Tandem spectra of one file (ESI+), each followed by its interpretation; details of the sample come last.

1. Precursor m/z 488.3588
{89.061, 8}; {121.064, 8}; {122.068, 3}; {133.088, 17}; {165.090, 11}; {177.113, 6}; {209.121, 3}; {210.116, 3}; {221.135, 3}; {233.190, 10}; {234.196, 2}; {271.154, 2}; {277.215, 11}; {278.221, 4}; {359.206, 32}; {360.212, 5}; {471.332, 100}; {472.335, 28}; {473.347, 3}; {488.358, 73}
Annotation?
Losses from the precursor: NH3 to 471.332. Likely CC(C)(C)CC(C)(C)c1ccc(OCCOCCOCCOCCOCCOCCO)cc1 (C26H46O7, [M+NH4]+). Likely class: Benzene and substituted derivatives. tR 658 s.
Structure candidates for C26H46O7 [M+NH4]+, most likely first: CC(C)(C)CC(C)(C)c1ccc(OCCOCCOCCOCCOCCOCCO)cc1, p=0.76 | none of these, p=0.24

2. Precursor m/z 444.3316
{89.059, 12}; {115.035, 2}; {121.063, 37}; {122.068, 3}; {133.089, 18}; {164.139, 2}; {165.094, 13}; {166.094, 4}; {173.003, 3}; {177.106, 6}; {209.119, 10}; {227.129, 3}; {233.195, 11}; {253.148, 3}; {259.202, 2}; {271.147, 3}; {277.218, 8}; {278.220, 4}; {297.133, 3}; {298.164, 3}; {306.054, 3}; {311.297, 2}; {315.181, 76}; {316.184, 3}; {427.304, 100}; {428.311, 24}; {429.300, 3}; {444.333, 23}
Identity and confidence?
Losses from the precursor: NH3 to 427.304. Fragment formulas: 427.304 C24H43O6+, 315.181 C16H27O6+. Likely CC(C)(C)CC(C)(C)c1ccc(OCCOCCOCCOCCOCCO)cc1 (C24H42O6, [M+NH4]+). Likely class: Benzene and substituted derivatives. tR 658 s.
Structure candidates for C24H42O6 [M+NH4]+, most likely first: CC(C)(C)CC(C)(C)c1ccc(OCCOCCOCCOCCOCCO)cc1, p=0.73 | CCCCCC(C)(C)c1ccc(OCCOCCOCCOCCOCCO)cc1, p=0.05 | none of these, p=0.22

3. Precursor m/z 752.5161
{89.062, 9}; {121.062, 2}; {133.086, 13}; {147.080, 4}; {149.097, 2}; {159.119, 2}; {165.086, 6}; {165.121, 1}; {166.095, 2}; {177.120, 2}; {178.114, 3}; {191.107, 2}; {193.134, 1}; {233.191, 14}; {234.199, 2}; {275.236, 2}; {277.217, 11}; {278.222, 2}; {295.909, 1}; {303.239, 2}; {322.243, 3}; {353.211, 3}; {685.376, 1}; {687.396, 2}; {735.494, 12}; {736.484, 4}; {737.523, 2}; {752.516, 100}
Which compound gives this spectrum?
Tentative composition C38H74NO13+. This scan alone may not settle the call. tR 659 s.

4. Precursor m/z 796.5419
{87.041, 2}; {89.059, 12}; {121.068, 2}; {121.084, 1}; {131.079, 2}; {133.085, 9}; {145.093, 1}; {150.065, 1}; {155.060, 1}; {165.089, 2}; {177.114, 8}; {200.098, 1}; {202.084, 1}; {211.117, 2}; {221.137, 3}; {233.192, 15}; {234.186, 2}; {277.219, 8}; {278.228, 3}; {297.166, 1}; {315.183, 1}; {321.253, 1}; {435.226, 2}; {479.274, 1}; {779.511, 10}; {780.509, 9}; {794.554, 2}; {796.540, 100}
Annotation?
Losses from the precursor: NH3 to 779.511. Peaks explained: 780.509 C39H74NO14+, 779.511 C40H75O14+, 234.186 C15H24NO+, 221.137 C10H21O5+, 133.085 C6H13O3+, 89.059 C4H9O2+. Tentative composition C40H78NO14+. tR 659 s.
Structure candidates for C40H74O14 [M+NH4]+, most likely first: Triton X-100.13, CC(C)(C)CC(C)(C)c1ccc(OCCOCCOCCOCCOCCOCCOCCOCCOCCOCCOCCOCCOCCO)cc1, p=0.14 | CCCCCCCCc1ccc(OCCOCCOCCOCCOCCOCCOCCOCCOCCOCCOCCOCCOCCO)cc1, p=0.09 | none of these, p=0.77

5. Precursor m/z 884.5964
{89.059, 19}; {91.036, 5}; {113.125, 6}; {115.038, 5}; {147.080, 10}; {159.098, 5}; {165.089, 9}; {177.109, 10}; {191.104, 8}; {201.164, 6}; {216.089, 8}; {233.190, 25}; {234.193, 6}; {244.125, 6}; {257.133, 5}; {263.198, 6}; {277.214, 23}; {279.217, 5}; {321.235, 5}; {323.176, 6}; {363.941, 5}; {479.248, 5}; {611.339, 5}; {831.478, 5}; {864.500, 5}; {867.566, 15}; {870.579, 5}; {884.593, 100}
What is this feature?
Losses from the precursor: NH3 to 867.566. By mass alone: 89.059 C4H9O2+. Commonly read as 89.059 (polyethylene glycol unit), though other structures fit. tR 660 s.

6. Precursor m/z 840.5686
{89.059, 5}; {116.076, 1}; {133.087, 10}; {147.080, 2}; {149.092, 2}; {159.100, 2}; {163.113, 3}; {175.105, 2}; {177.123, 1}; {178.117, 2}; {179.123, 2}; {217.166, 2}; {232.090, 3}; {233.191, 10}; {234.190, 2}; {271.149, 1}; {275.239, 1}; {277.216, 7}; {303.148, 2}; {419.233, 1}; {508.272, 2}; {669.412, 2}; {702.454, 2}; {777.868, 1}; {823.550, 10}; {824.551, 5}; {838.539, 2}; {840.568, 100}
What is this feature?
Tentative composition C42H82NO15+. This scan alone may not settle the call. tR 662 s.
Structure candidates for C42H78O15 [M+NH4]+, most likely first: CCCCCCCCc1ccc(OCCOCCOCCOCCOCCOCCOCCOCCOCCOCCOCCOCCOCCOCCO)cc1, p=0.10 | Triton X-100.14, CC(C)(C)CC(C)(C)c1ccc(OCCOCCOCCOCCOCCOCCOCCOCCOCCOCCOCCOCCOCCOCCO)cc1, p=0.05 | none of these, p=0.85

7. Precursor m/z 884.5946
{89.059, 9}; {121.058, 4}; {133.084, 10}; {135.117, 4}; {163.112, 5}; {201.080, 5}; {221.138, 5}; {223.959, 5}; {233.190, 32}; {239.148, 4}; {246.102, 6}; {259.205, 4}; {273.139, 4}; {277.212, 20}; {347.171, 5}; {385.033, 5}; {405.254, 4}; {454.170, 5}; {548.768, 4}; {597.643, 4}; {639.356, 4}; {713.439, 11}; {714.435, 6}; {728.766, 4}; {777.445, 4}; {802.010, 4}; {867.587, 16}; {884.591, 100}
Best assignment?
By mass alone: 135.117 C10H15+, 89.059 C4H9O2+. Commonly read as 89.059 (polyethylene glycol unit), though other structures fit. tR 663 s.

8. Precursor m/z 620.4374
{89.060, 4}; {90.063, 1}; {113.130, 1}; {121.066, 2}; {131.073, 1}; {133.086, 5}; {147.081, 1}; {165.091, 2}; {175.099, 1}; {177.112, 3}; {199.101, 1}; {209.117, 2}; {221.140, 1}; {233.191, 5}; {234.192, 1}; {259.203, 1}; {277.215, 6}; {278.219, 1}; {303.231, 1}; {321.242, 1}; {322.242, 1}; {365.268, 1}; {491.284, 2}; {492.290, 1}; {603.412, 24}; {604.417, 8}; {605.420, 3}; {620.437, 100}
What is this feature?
Losses from the precursor: NH3 to 603.412. Tentatively Igepal CA, CC(C)(C)CC(C)(C)c1ccc(OCCOCCOCCOCCOCCOCCOCCOCCOCCO)cc1 (C32H58O10, [M+NH4]+). Likely class: Benzene and substituted derivatives. tR 667 s.
Structure candidates for C32H58O10 [M+NH4]+, most likely first: Igepal CA, CC(C)(C)CC(C)(C)c1ccc(OCCOCCOCCOCCOCCOCCOCCOCCOCCO)cc1, p=0.59 | CCCCCCCCc1ccc(OCCOCCOCCOCCOCCOCCOCCOCCOCCO)cc1, p=0.13 | none of these, p=0.28

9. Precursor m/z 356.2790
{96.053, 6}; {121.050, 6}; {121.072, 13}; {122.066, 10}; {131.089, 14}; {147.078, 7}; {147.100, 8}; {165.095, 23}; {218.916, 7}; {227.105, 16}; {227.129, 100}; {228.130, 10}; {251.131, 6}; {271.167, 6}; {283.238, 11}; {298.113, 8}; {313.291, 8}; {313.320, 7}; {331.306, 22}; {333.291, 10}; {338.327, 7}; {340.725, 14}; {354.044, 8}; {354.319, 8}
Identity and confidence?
Tentatively CC(C)(C)CC(C)(C)c1ccc(OCCOCCOCCO)cc1 (C20H34O4, [M+NH4]+). This scan alone may not settle the call. tR 667 s.
Structure candidates for C20H34O4 [M+NH4]+, most likely first: CC(C)(C)CC(C)(C)c1ccc(OCCOCCOCCO)cc1, p=0.68 | CCCCCC(C)(C)c1ccc(OCCOCCOCCO)cc1, p=0.03 | none of these, p=0.29

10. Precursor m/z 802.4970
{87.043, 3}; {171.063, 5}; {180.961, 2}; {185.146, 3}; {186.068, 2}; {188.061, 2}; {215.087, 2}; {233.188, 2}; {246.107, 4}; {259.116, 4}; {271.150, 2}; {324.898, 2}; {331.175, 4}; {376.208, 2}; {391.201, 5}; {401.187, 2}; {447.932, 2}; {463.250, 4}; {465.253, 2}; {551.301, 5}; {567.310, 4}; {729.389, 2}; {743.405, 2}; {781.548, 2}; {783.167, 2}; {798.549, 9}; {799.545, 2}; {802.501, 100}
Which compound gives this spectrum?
By mass alone: 87.043 C4H7O2+. tR 670 s.

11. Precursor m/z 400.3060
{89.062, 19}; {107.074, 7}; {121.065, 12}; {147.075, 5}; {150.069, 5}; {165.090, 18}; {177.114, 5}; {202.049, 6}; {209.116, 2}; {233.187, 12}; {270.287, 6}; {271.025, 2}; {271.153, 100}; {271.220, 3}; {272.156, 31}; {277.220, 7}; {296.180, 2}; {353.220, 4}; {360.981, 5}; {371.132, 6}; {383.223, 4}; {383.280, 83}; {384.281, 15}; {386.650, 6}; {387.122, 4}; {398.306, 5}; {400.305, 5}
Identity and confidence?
Losses from the precursor: NH3 to 383.280. Ion formula C22H42NO5+; adduct and structure open. This scan alone may not settle the call. tR 675 s.

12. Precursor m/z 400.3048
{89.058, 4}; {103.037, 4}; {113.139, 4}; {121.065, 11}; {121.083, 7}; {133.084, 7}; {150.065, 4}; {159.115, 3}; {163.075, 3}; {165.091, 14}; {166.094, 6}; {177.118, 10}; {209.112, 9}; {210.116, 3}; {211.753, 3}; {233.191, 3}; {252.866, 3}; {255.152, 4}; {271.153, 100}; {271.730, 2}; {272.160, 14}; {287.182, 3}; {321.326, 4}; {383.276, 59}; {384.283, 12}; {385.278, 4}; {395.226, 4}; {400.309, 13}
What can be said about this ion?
Losses from the precursor: NH3 to 383.276. Fragment formulas: 383.276 C22H39O5+, 271.153 C14H23O5+, 165.091 C10H13O2+. Tentatively Triton X-45(n=4), CC(C)(C)CC(C)(C)c1ccc(OCCOCCOCCOCCO)cc1 (C22H38O5, [M+NH4]+). Likely class: Benzene and substituted derivatives. tR 676 s.
Structure candidates for C22H38O5 [M+NH4]+, most likely first: Triton X-45(n=4), CC(C)(C)CC(C)(C)c1ccc(OCCOCCOCCOCCO)cc1, p=0.58 | CCCCCC(C)(C)c1ccc(OCCOCCOCCOCCO)cc1, p=0.03 | none of these, p=0.39

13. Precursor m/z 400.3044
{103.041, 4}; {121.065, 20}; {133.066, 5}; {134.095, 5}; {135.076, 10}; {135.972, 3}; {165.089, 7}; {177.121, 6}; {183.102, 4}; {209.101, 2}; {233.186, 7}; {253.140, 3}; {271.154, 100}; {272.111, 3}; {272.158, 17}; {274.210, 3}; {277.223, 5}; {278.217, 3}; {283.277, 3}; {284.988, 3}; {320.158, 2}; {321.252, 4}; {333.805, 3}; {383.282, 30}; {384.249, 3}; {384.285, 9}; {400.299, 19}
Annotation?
Fragments: 271.154 C14H23O5+, 165.089 C10H13O2+, 121.065 C8H9O+. Tentatively Triton X-45(n=4), CC(C)(C)CC(C)(C)c1ccc(OCCOCCOCCOCCO)cc1 (C22H38O5, [M+NH4]+). Likely class: Benzene and substituted derivatives. tR 677 s.
Structure candidates for C22H38O5 [M+NH4]+, most likely first: Triton X-45(n=4), CC(C)(C)CC(C)(C)c1ccc(OCCOCCOCCOCCO)cc1, p=0.68 | none of these, p=0.32

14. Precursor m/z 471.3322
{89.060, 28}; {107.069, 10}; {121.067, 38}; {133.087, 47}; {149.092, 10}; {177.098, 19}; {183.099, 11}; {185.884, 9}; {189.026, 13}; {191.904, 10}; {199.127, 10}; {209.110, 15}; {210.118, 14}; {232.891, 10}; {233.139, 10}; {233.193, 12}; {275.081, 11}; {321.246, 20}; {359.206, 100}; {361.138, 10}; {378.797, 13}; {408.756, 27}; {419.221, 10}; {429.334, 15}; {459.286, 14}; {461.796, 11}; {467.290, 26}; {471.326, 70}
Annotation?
Tentative composition C26H47O7+. This scan alone may not settle the call. Much of the strong signal is not assigned to this ion. tR 678 s.

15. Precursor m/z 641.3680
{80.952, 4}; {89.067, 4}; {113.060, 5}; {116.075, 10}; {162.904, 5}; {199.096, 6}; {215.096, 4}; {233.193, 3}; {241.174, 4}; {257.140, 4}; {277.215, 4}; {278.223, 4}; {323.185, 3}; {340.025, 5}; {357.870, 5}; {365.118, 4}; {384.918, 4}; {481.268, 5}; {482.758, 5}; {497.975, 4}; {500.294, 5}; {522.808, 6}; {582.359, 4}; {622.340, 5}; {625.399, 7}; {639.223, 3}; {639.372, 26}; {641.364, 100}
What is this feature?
Ion formula C32H58KO10+; adduct and structure open. Another ion of the same compound would help confirm this. tR 678 s.

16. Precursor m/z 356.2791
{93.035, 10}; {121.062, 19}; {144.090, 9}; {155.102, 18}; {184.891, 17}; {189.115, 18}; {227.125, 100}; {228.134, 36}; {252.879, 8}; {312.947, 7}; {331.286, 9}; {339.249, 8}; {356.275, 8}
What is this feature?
Likely CC(C)(C)CC(C)(C)c1ccc(OCCOCCOCCO)cc1 (C20H34O4, [M+NH4]+). Likely class: Benzene and substituted derivatives. This scan alone may not settle the call. tR 680 s.
Structure candidates for C20H34O4 [M+NH4]+, most likely first: CC(C)(C)CC(C)(C)c1ccc(OCCOCCOCCO)cc1, p=0.71 | none of these, p=0.29

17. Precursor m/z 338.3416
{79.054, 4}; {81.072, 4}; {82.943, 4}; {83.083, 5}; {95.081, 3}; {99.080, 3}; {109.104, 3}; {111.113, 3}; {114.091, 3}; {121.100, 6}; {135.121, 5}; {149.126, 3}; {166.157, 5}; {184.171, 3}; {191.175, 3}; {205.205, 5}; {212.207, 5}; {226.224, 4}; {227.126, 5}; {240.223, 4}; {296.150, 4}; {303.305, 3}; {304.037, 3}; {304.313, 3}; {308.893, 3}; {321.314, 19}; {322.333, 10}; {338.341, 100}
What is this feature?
Losses from the precursor: NH3 to 321.314, H2O + NH3 to 303.305. Peaks explained: 321.314 C22H41O+, 184.171 C11H22NO+, 166.157 C11H20N+, 121.100 C9H13+, 99.080 C6H11O+, 79.054 C6H7+. Tentative composition C22H44NO+. tR 682 s.

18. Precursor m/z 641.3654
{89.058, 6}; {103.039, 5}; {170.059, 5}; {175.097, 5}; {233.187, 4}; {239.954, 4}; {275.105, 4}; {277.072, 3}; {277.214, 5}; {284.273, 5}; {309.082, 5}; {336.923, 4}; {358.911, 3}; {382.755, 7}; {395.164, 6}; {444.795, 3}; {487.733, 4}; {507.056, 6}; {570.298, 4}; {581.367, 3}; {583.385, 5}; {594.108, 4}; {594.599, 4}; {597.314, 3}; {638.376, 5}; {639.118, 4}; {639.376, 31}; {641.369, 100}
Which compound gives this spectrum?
Ion formula C32H58KO10+; adduct and structure open. Another ion of the same compound would help confirm this. tR 683 s.

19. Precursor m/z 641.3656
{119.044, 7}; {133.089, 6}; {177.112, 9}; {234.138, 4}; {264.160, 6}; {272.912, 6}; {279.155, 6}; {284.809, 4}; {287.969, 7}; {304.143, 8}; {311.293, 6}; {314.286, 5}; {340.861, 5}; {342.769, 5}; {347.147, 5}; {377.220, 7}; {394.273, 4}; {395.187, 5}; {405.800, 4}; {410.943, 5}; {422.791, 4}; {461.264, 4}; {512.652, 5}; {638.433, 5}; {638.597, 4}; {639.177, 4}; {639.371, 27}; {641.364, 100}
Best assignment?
Ion formula C32H58KO10+; adduct and structure open. Another ion of the same compound would help confirm this. tR 684 s.

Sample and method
Species: Citrus sinensis
Acquired on: maXis 4G
Study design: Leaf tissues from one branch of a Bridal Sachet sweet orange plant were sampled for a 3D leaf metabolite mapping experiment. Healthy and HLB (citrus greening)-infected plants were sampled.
Sample: extract: ethanol (100%); material: leaf
Study: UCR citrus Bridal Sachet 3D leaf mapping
Keywords: citrus, orange, HLB, greening, leaf
MassIVE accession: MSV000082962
